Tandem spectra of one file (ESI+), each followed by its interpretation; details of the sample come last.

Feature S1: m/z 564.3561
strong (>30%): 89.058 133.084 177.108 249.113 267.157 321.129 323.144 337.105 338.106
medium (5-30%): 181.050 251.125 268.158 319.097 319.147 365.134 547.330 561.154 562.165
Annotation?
[M+NH4]+ of C24H50O13, probably dodecaethylene glycol, OCCOCCOCCOCCOCCOCCOCCOCCOCCOCCOCCOCCO. Observed at 201 s.

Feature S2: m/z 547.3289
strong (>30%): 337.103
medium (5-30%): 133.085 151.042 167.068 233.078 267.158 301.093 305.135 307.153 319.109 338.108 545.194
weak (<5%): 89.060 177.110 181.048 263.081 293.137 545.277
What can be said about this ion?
Ion formula probably C24H51O13+. This scan alone may not settle the call. Some main peaks are unassigned, so the spectrum may be mixed. Observed at 202 s.

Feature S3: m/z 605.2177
strong (>30%): 291.120 337.102 [C18H18NaO5+] 365.134 [C20H22NaO5+] 605.218 [precursor]
medium (5-30%): 249.113 265.139 [C13H22NaO4+] 267.160 292.124 293.129 295.150 337.164 338.109 339.177 366.145 445.186
weak (<5%): 151.038 261.108 [C13H18NaO4+] 291.076
What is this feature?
Likely Lyoniresinol 9'-glucoside, COc1cc(C2c3c(cc(OC)c(O)c3OC)CC(CO)C2COC2OC(CO)C(O)C(O)C2O)cc(OC)c1O or a close isomer (C28H38O13, [M+Na]+). Likely class: Lignan glycosides. Observed at 192 s.
Candidates for C28H38O13 [M+Na]+, with the chance of each: Lyoniresinol 9'-glucoside, COc1cc(C2c3c(cc(OC)c(O)c3OC)CC(CO)C2COC2OC(CO)C(O)C(O)C2O)cc(OC)c1O: 0.73; Lyoniresinol 9-glucoside, COc1cc(C2c3c(cc(OC)c(O)c3OC)CC(COC3OC(CO)C(O)C(O)C3O)C2CO)cc(OC)c1O: 0.03; not listed: 0.24

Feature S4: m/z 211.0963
strong (>30%): 105.033 [C7H5O+ benzoyl] 149.059 [C9H9O2+ (piece *CCOC(=O)c1ccccc1)]
medium (5-30%): 95.047 106.037 149.097 [C10H13O+ (CH2O3 lost)]
Identity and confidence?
[M+H]+ of C11H14O4, probably 2-(2-Hydroxyethoxy)ethyl benzoate, O=C(OCCOCCO)c1ccccc1. Likely class: Benzene and substituted derivatives. Observed at 78 s.
Candidates for C11H14O4 [M+H]+, with the chance of each: 2-(2-Hydroxyethoxy)ethyl benzoate, O=C(OCCOCCO)c1ccccc1: 0.74; not listed: 0.26

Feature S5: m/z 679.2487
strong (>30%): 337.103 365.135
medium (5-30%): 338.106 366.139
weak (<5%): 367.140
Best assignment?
Ranked ion formulas (unconfirmed): C29H43O18+, score 0.22. Observed at 167 s.

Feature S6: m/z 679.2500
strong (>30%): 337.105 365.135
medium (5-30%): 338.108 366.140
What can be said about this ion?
Ranked ion formulas (unconfirmed): C29H43O18+, score 0.10. Observed at 103 s.

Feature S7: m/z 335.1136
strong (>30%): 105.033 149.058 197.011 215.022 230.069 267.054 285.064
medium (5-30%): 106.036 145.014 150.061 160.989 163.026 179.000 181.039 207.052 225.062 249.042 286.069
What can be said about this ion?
Reads as metal adduct ion. Observed at 228 s.

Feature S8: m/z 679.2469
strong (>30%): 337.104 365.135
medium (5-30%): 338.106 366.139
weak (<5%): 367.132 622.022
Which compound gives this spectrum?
Ranked ion formulas (unconfirmed): C29H43O18+, score 0.38. Observed at 136 s.

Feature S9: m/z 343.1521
strong (>30%): 105.033 [C7H5O+] 163.075 [C10H11O2+]
medium (5-30%): 106.037 164.079 181.049 [C9H9O4+] 183.102 [C10H15O3+] 217.075 231.056 235.086 249.062 327.167 341.198
weak (<5%): 219.106
Best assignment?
Tentatively Di(propylene glycol) dibenzoate, CC(COCC(C)OC(=O)c1ccccc1)OC(=O)c1ccccc1 (C20H22O5, [M+H]+). Likely class: Benzene and substituted derivatives. Observed at 184 s.
Candidates for C20H22O5 [M+H]+, with the chance of each: Di(propylene glycol) dibenzoate, CC(COCC(C)OC(=O)c1ccccc1)OC(=O)c1ccccc1: 0.58; 2-(2-benzoyloxypropoxy)propyl benzoate, CC(COC(=O)c1ccccc1)OCC(C)OC(=O)c1ccccc1: 0.11; 3-(3-benzoyloxypropoxy)propyl benzoate, O=C(OCCCOCCCOC(=O)c1ccccc1)c1ccccc1: 0.10; 2-(1-benzoyloxypropan-2-yloxy)propyl benzoate, CC(COC(=O)c1ccccc1)OC(C)COC(=O)c1ccccc1: 0.09; not listed: 0.12

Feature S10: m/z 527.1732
strong (>30%): 181.049 [C9H9O4+]
medium (5-30%): 153.055 [C8H9O3+] 182.053 185.080 [C9H13O4+] 325.090 [C15H17O8+]
weak (<5%): 140.045 154.061 155.068 186.082 199.060 [C9H11O5+]
Annotation?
[M+H]+ of C24H30O13; a weak lead is COc1cc(C(=O)OCC2OC(Oc3cc(OC)c(OC)c(OC)c3)C(O)C(O)C2O)cc(OC)c1O or something close to it. Likely class: Tannins. Observed at 225 s.
Candidates for C24H30O13 [M+H]+, with the chance of each: COc1cc(C(=O)OCC2OC(Oc3cc(OC)c(OC)c(OC)c3)C(O)C(O)C2O)cc(OC)c1O: 0.12; COc1cc(OC)c(OC2OC(COC(=O)c3cc(OC)c(O)c(OC)c3)C(O)C(O)C2O)c(OC)c1 (in silico): 0.04; not listed: 0.84

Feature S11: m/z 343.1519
strong (>30%): 105.032 [C7H5O+] 163.075 [C10H11O2+]
medium (5-30%): 106.036 140.044 150.068 181.049 [C9H9O4+] 341.194
weak (<5%): 153.051 164.082
Annotation?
Tentatively Di(propylene glycol) dibenzoate, CC(COCC(C)OC(=O)c1ccccc1)OC(=O)c1ccccc1 (C20H22O5, [M+H]+). Likely class: Benzene and substituted derivatives. Observed at 177 s.
Candidates for C20H22O5 [M+H]+, with the chance of each: Di(propylene glycol) dibenzoate, CC(COCC(C)OC(=O)c1ccccc1)OC(=O)c1ccccc1: 0.59; 2-(2-benzoyloxypropoxy)propyl benzoate, CC(COC(=O)c1ccccc1)OCC(C)OC(=O)c1ccccc1: 0.11; 3-(3-benzoyloxypropoxy)propyl benzoate, O=C(OCCCOCCCOC(=O)c1ccccc1)c1ccccc1: 0.10; 2-(1-benzoyloxypropan-2-yloxy)propyl benzoate, CC(COC(=O)c1ccccc1)OC(C)COC(=O)c1ccccc1: 0.09; not listed: 0.11

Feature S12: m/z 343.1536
strong (>30%): 105.032 [C7H5O+] 163.076 [C10H11O2+] 183.099
medium (5-30%): 184.099
weak (<5%): 106.038 164.081 187.022
Best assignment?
Ion formula probably C20H23O5+. Observed at 57 s.

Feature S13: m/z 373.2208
strong (>30%): 109.100 [C8H13+] 135.116 [C10H15+] 137.095 [C9H13O+] 151.148 [C11H19+] 175.147 [C13H19+] 193.158 [C13H21O+] 211.168 [C13H23O2+]
medium (5-30%): 95.084 [C7H11+] 107.083 119.085 [C9H11+] 123.080 [C8H11O+] 123.115 [C9H15+] 133.100 [C10H13+] 149.132 [C11H17+] 151.110 153.128 [C10H17O+] 189.111 [C9H17O4+] 194.161
What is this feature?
Likely formula C19H32O7 ([M+H]+, ion C19H33O7+). Likely class: Fatty Acyls. Observed at 214 s.
Candidates for C19H32O7 [M+H]+, with the chance of each: CC1=CC(=O)CC(C)(C)C1CCC(C)OC1OC(CO)C(O)C(O)C1O: 0.12; not listed: 0.88

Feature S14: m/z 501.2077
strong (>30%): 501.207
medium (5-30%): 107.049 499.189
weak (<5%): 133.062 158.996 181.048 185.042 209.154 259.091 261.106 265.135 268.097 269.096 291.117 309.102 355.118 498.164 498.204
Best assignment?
Ion formula probably C25H34NaO9+. This scan alone may not settle the call. Observed at 219 s.

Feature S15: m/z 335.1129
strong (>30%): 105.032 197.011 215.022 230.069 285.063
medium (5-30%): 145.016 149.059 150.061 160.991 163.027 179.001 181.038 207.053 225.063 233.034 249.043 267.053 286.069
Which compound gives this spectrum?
Reads as metal adduct ion. Observed at 226 s.

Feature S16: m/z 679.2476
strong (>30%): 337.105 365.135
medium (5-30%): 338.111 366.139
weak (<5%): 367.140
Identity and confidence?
Ranked ion formulas (unconfirmed): C29H43O18+, score 0.28. Observed at 72 s.

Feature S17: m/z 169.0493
strong (>30%): 111.006 [C5H3O3+ (C3H6O lost)] 126.031 141.054 [C7H9O3+ (CO lost)]
medium (5-30%): 68.997 [C3HO2+] 112.010
weak (<5%): 84.958 96.019 108.018 127.037
Annotation?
Tentatively 2,6-Dimethoxyquinone, COC1=CC(=O)C=C(OC)C1=O (C8H8O4, [M+H]+). Likely class: Organooxygen compounds. Observed at 109 s.
Candidates for C8H8O4 [M+H]+, with the chance of each: 2,6-Dimethoxyquinone, COC1=CC(=O)C=C(OC)C1=O: 0.60; 2,5-Dimethoxy-1,4-benzoquinone, COC1=CC(=O)C(OC)=CC1=O: 0.14; 4,5-dimethoxycyclohexa-3,5-diene-1,2-dione, COC1=CC(=O)C(=O)C=C1OC: 0.05; 3,5-dimethoxycyclohexa-3,5-diene-1,2-dione, COC1=CC(=O)C(=O)C(OC)=C1: 0.04; not listed: 0.17

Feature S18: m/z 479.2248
strong (>30%): 107.048 [C7H7O+] 133.063 187.112 [C13H15O+]
medium (5-30%): 108.053 121.064 [C8H9O+] 145.063 [C10H9O+] 147.079 [C10H11O+] 149.060 [C9H9O2+] 157.063 161.094 173.060 [C11H9O2+] 188.114 267.121 [C14H19O5+] 267.155 281.151 [C19H21O2+]
weak (<5%): 233.076 282.154 479.229 [precursor]
Which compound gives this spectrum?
[M+H]+ of C25H34O9; a weak lead is OCC1OC(OC(CCc2ccc(O)cc2)CC(O)CCc2ccc(O)cc2)C(O)C(O)C1O or something close to it. Observed at 220 s.
Candidates for C25H34O9 [M+H]+, with the chance of each: OCC1OC(OC(CCc2ccc(O)cc2)CC(O)CCc2ccc(O)cc2)C(O)C(O)C1O: 0.18; not listed: 0.82

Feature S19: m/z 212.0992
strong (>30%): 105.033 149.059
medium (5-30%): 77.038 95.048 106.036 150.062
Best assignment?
Tentatively 2-(2-Hydroxyethoxy)ethyl benzoate, O=C(OCCOCCO)c1ccccc1 (C11H14O4, [M+H]+). Likely class: Benzene and substituted derivatives. The selected precursor is its M+1 isotope peak. Observed at 224 s.

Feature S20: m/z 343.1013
strong (>30%): 105.032 [C7H5O+] 163.074 [C10H11O2+] 181.049 [C9H9O4+]
medium (5-30%): 123.043 [C7H7O2+] 140.045 153.053 [C8H9O3+] 171.066 [C8H11O4+] 182.053 341.193
weak (<5%): 95.047 97.028 137.056 155.071 164.079 199.059 249.110 299.096 325.092
Best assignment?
[M+H-H2O]+ of C15H20O10; a weak lead is COc1cc(C(=O)OCC2OC(O)C(O)C(O)C2O)cc(OC)c1O or something close to it. Observed at 200 s.
Candidates for C15H20O10 [M+H-H2O]+, with the chance of each: COc1cc(C(=O)OCC2OC(O)C(O)C(O)C2O)cc(OC)c1O: 0.42; Benzoic acid + 1O, 2MeO, O-Hex, COc1cc(C(=O)OC2OC(CO)C(O)C(O)C2O)cc(OC)c1O: 0.08; COc1cc(C(=O)OC2C(O)OC(CO)C(O)C2O)cc(OC)c1O: 0.03; COc1cc(C(=O)OC2C(O)C(O)OC(CO)C2O)cc(OC)c1O (in silico): 0.03; not listed: 0.44

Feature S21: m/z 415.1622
strong (>30%): 245.069 263.079 [C10H15O8+]
medium (5-30%): 173.060 [C11H9O2+] 205.088 [C12H13O3+] 209.046 [C10H9O5+] 227.058 [C10H11O6+] 246.072 264.082 281.091 415.164 [precursor]
weak (<5%): 167.070 [C9H11O3+] 189.044 217.085 [C13H13O3+] 228.064 265.079
Which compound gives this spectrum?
Ion formula probably C19H27O10+. May be an in-source fragment. Observed at 212 s.

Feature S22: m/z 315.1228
strong (>30%): 105.033 [C7H5O+] 149.059 [C9H9O2+]
medium (5-30%): 150.062
weak (<5%): 106.036
Annotation?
Tentatively Diethylene glycol dibenzoate, O=C(OCCOCCOC(=O)c1ccccc1)c1ccccc1 (C18H18O5, [M+H]+). Observed at 34 s.
Candidates for C18H18O5 [M+H]+, with the chance of each: Diethylene glycol dibenzoate, O=C(OCCOCCOC(=O)c1ccccc1)c1ccccc1: 0.56; not listed: 0.44

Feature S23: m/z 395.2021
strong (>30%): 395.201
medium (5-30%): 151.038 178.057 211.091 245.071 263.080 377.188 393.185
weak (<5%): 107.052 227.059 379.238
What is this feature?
Composition C19H32NaO7+; not identified further. Another ion of the same compound would help confirm this. Observed at 216 s.

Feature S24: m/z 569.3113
strong (>30%): 569.311 [precursor]
medium (5-30%): 249.111
weak (<5%): 137.061 159.080 167.069 181.052 [C9H9O4+] 219.105 [C13H15O3+] 221.114 250.115 251.124 267.155 268.160 307.152 322.128 323.146 325.158 325.196 337.106
Annotation?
[M+Na]+ of C24H50O13, probably dodecaethylene glycol, OCCOCCOCCOCCOCCOCCOCCOCCOCCOCCOCCOCCO. Another ion of the same compound would help confirm this. Observed at 201 s.

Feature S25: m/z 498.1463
strong (>30%): 185.081
medium (5-30%): 153.055 [C8H9O3+] 154.058 170.056 186.084 194.056 197.082 [C10H13O4+] 209.084 227.089 281.101 317.085 337.102
weak (<5%): 167.070 219.015 259.061 263.094 283.150 403.088
Identity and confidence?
Ion formula probably C19H29N3NaO9S+. Another ion of the same compound would help confirm this. Observed at 152 s.

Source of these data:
Source: Homo sapiens
Acquired on: maXis
Preparation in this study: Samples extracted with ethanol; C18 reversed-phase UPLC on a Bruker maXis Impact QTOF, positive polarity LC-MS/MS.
Run details: clinical group: healthy late preterm infant; method: C18 RP-UPLC maXis Impact positive mode; material: skin swab
